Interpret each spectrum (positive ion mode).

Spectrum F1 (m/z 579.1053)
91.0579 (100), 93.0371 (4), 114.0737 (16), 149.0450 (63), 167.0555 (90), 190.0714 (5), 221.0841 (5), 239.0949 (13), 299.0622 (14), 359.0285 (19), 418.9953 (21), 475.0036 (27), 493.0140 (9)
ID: Reads as siloxane background ion. RT = 718 s

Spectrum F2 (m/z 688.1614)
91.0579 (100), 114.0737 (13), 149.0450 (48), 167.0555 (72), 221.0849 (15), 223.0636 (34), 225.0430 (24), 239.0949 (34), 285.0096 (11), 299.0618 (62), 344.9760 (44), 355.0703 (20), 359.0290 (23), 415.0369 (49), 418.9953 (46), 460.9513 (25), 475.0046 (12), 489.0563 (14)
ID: Reads as siloxane background ion. RT = 718 s

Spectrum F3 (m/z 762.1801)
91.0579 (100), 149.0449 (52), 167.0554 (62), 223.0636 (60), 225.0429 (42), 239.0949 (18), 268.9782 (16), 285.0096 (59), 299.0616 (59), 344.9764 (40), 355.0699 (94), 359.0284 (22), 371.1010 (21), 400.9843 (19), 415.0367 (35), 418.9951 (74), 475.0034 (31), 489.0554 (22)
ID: Reads as siloxane background ion. RT = 719 s

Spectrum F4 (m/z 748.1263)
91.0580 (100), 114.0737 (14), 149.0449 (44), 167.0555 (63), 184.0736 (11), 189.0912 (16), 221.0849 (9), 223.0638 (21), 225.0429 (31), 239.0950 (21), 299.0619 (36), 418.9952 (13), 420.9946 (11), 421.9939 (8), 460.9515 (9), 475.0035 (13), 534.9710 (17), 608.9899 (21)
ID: Reads as siloxane background ion. RT = 719 s

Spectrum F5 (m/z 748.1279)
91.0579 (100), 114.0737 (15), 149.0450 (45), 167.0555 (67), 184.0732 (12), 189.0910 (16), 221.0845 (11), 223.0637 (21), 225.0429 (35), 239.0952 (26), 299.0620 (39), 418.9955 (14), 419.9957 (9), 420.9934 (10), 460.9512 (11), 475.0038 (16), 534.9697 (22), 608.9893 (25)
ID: Reads as siloxane background ion. RT = 719 s

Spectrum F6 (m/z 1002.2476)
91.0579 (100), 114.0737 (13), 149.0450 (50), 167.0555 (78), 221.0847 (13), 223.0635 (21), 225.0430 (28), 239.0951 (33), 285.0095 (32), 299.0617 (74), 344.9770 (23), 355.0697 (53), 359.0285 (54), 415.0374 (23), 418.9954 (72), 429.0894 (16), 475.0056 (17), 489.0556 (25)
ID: Reads as siloxane background ion. RT = 720 s

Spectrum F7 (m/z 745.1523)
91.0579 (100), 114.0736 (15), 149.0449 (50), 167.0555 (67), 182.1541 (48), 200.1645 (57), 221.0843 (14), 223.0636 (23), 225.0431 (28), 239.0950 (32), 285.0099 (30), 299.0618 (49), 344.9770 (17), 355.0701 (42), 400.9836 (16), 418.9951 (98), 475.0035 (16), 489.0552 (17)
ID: Reads as siloxane background ion. RT = 720 s

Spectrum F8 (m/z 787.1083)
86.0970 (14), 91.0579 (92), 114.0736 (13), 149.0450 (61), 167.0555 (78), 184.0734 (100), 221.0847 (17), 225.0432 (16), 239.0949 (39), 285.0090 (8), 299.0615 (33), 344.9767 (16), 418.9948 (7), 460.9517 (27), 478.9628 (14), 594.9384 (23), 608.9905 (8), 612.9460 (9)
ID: Reads as siloxane background ion. This scan alone may not settle the call. RT = 721 s

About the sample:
Source given for the study: environmental samples
MS platform: Q Exactive
Preparation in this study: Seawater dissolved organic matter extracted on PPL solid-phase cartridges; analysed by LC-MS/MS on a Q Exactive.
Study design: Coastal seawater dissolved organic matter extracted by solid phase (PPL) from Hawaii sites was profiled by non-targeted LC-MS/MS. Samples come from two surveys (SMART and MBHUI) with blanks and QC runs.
This injection: setting: coastal survey (SMART); extract: PPL solid phase extraction; material: seawater dissolved organic matter (PPL extract)
Title: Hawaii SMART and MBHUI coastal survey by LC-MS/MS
Tags: DOM, Hawaii, Non-targeted LC-MS/MS
